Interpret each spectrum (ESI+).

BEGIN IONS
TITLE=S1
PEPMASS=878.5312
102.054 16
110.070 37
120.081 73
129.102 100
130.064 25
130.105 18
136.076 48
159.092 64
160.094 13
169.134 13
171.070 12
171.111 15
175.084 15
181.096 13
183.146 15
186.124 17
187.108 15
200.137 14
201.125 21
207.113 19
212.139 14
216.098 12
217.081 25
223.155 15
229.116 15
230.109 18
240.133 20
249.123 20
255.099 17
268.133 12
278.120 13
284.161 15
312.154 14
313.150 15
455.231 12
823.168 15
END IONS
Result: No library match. Formula: undetermined. Small ions: 169.134 C9H17N2O+, 102.054 C4H8NO2+. Eluted at 474 s.

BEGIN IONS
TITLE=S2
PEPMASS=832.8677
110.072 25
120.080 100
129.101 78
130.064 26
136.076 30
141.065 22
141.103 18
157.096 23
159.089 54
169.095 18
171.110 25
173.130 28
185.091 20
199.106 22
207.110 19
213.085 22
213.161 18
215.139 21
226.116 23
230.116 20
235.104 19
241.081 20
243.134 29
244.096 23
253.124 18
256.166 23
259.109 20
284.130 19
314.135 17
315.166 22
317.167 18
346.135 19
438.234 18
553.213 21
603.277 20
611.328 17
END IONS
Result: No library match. Formula: undetermined. Small ions: 141.103 C7H13N2O+. Eluted at 483 s.

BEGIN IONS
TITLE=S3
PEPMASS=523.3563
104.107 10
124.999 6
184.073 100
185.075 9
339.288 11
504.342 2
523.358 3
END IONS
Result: Ion formula C26H53NO7P+; adduct and structure open. Class: Glycerophospholipids. What was isolated is the M+1 isotope of that ion. Eluted at 532 s.

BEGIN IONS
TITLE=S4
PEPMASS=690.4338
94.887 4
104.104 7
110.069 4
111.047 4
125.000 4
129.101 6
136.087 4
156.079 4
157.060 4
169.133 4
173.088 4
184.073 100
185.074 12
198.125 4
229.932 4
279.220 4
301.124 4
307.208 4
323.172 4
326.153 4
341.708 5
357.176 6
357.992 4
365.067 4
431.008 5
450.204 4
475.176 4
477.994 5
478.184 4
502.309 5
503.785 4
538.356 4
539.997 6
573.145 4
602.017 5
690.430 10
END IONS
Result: Fragment formulas: 502.309 C22H49NO9P+, 229.932 C2HNO10P+, 184.073 C5H15NO4P+. Tentatively the lipid PS 29:2 (C35H64NO10P, [M+H]+). Eluted at 550 s.

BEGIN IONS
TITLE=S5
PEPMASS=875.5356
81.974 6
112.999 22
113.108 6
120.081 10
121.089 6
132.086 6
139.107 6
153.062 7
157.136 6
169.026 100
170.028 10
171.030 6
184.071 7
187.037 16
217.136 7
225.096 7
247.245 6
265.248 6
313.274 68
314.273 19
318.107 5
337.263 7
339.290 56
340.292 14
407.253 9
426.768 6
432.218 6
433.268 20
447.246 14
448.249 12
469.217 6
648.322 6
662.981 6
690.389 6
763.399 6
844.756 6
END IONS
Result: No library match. Formula: undetermined. Small ions: 113.108 C6H13N2+. Eluted at 600 s.

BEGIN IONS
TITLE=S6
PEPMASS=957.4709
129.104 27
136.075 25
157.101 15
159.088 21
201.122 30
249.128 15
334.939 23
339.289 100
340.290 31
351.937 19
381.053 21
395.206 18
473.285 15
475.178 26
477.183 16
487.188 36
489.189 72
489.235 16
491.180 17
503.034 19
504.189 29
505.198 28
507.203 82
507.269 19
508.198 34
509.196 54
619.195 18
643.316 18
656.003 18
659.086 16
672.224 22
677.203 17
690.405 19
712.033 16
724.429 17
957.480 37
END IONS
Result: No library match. Formula: undetermined. Small ions: 157.101 C12H13+. Eluted at 612 s.

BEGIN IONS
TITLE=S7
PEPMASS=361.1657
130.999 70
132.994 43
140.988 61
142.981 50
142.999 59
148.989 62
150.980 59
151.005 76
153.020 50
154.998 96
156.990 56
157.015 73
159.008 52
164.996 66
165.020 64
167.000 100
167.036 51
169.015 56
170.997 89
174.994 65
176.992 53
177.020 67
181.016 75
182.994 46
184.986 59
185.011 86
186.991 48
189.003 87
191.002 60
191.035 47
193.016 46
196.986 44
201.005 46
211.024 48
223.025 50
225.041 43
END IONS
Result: Reads as metal adduct ion. Eluted at 654 s.

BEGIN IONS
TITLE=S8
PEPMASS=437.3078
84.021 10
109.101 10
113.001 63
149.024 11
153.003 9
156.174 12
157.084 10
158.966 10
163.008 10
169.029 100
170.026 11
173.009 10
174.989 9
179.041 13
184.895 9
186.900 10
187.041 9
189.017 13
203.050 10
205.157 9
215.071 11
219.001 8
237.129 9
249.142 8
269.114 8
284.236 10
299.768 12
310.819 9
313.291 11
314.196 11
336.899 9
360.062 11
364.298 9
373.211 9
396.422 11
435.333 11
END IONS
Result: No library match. Formula: undetermined. Small ions: 156.174 C10H22N+, 109.101 C8H13+. Eluted at 793 s.

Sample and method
Species: Homo sapiens
MS platform: maXis
Preparation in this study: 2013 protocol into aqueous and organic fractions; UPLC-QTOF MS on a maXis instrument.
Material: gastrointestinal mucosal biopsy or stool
Method: aqueous extract, maXis
Project: Human dataset
